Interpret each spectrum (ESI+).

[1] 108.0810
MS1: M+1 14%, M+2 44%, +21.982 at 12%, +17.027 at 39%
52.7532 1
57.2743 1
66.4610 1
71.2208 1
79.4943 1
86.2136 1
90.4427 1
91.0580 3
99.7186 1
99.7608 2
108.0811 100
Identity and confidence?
Best ion formula, uncertain: C7H10N+. This scan alone may not settle the call. tR 12.2 min. Collision energy 35.

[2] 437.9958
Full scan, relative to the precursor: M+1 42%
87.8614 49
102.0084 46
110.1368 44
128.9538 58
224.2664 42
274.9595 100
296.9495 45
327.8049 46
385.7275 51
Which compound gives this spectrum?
Likely inorganic or metal-containing ion. tR 12.2 min. Collision energy 35.

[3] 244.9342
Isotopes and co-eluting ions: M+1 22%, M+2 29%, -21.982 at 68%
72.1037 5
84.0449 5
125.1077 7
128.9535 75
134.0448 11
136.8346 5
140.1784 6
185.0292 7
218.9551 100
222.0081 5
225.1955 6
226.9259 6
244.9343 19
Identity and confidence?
Likely inorganic or metal-containing ion. tR 12.2 min. Collision energy 35.

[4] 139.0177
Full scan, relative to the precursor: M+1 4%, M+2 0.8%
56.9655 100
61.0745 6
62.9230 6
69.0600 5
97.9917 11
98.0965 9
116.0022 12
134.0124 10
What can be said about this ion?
Probably not a sample metabolite as such: calcium adduct ion, CaC4H7N2O+. This scan alone may not settle the call. tR 12.2 min. Collision energy 35.

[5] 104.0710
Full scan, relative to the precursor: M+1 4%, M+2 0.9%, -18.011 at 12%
57.0342 4 C3H5O+ loss of CH5NO
58.0659 11 C3H8N+ loss of CH2O2
60.0815 8 C3H10N+ loss of CO2
62.9298 4
69.0342 18 C4H5O+ loss of H2O + NH3
86.0606 45 C4H8NO+ loss of H2O
87.0446 100 C4H7O2+ loss of NH3
104.0710 22 C4H10NO2+ precursor
Best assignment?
Likely gamma-Aminobutyric acid, NCCCC(=O)O (C4H9NO2, [M+H]+). tR 12.2 min. Collision energy 35.
Possible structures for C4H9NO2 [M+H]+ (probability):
gamma-Aminobutyric acid, NCCCC(=O)O, p=74%
other, p=26%

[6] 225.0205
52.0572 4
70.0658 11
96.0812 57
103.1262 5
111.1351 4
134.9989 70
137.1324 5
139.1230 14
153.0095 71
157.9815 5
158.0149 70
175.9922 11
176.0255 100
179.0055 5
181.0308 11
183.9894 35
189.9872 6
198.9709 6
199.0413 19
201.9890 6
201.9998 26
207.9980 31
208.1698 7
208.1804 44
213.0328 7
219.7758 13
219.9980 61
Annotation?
Not annotated. The spectrum may be mixed. tR 12.3 min. Collision energy 35.

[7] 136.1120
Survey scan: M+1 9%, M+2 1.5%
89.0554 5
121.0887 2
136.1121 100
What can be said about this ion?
Best ion formula, uncertain: C9H14N+. tR 12.3 min. Collision energy 35.

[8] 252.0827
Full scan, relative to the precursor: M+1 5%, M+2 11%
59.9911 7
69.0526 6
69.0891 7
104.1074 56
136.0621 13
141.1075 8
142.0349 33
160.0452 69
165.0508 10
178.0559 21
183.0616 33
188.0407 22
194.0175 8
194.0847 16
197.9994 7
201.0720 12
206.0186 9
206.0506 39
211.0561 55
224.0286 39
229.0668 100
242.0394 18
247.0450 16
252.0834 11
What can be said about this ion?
Small ions: 136.0621 C5H6N5+. tR 12.3 min. Collision energy 35.

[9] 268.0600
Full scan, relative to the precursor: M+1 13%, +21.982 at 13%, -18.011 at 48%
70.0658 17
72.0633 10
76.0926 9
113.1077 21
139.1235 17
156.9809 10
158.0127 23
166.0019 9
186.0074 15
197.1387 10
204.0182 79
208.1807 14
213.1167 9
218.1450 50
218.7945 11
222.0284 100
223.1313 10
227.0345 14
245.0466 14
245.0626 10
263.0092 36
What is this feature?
Small ions: 113.1077 C6H13N2+. tR 12.4 min. Collision energy 35.

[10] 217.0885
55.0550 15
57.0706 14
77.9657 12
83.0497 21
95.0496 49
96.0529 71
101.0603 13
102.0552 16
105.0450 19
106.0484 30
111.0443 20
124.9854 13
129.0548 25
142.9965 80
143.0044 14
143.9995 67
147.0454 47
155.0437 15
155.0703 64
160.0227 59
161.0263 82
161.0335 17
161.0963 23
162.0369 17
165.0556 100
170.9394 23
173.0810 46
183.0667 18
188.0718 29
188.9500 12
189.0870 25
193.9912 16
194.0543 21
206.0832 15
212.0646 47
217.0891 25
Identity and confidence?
Losses from the precursor: C4H8 to 161.0263. Small ions: 155.0703 C8H11O3+, 129.0548 C6H9O3+, 111.0443 C6H7O2+, 101.0603 C5H9O2+, 95.0496 C6H7O+, 83.0497 C5H7O+. The spectrum may be mixed. tR 12.4 min. Collision energy 35.

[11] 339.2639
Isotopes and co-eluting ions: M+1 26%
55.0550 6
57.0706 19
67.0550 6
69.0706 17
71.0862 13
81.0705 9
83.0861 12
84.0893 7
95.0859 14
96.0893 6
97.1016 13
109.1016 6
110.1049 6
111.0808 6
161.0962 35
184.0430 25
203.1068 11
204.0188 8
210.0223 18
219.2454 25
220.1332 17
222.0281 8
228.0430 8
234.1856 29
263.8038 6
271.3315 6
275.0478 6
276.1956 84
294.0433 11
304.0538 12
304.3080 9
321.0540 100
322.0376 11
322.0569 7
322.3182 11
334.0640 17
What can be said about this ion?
Small ions: 111.0808 C7H11O+, 109.1016 C8H13+, 97.1016 C7H13+, 95.0859 C7H11+, 83.0861 C6H11+, 81.0705 C6H9+. tR 12.4 min. Collision energy 35.

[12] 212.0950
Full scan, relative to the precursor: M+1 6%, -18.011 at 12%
58.0659 1 C3H8N+ loss of C4H10O4S
59.0499 1 C3H7O+ loss of C4H11NO3S
70.0658 1 C4H8N+ loss of C3H10O4S
72.0815 5 C4H10N+ loss of C3H8O4S
90.0919 11 C4H12NO+ loss of C3H6O3S
123.0113 8 C3H7O3S+ loss of C4H11NO
141.0004 1
141.0216 1 C3H9O4S+ loss of C4H9N
168.0690 4 C5H14NO3S+ loss of C2H4O
212.0951 100 C7H18NO4S+ precursor
What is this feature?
Composition C7H18NO4S+; not identified further. tR 12.4 min. Collision energy 35.
Possible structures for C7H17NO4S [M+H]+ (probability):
C[N+](C)(CCO)CCCS(=O)(=O)[O-], p=30%
other, p=70%

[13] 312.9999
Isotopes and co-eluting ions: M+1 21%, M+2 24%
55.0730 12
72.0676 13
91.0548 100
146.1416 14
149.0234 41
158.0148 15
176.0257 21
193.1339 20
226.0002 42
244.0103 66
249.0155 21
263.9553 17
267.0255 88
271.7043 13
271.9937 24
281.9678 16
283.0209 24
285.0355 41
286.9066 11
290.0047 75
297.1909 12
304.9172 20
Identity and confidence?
Small ions: 149.0234 C8H5O3+, 91.0548 C7H7+. tR 12.4 min. Collision energy 35.

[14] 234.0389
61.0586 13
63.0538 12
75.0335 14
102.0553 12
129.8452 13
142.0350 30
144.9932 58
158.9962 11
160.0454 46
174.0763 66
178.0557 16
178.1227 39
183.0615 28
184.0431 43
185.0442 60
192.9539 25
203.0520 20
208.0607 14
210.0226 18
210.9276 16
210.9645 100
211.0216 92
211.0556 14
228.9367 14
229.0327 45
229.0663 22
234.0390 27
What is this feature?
No annotation. The spectrum may be mixed. tR 12.4 min. Collision energy 35.

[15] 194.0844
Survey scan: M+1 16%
58.0659 7 C3H8N+ loss of C4H8O3S
59.0498 3
71.0737 7
72.0815 69 C4H10N+ loss of C3H6O3S
123.0112 23 C3H7O3S+ loss of C4H9N
135.0441 26
141.0214 4
147.0804 5
194.0845 100 C7H16NO3S+ precursor
Identity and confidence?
Best ion formula, uncertain: C7H16NO3S+. tR 12.4 min. Collision energy 35.

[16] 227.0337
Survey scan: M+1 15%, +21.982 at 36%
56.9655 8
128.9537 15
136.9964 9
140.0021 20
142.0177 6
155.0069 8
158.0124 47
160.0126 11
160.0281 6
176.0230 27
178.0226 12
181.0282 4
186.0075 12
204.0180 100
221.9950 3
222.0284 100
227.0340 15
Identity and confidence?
Likely metal adduct ion. tR 12.5 min. Collision energy 35.

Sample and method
Instrument: Q Exactive
Sample metadata: setting: Puget Sound seawater, 8 m depth, summer; material: marine particulate matter on filter; treatment: 13C7,15N-labelled homarine; dose: 90 nM; time: 6 hours; method: HILIC positive mode DDA; latitude and longitude as deposited: 48.15 N, 123.01 W
Project: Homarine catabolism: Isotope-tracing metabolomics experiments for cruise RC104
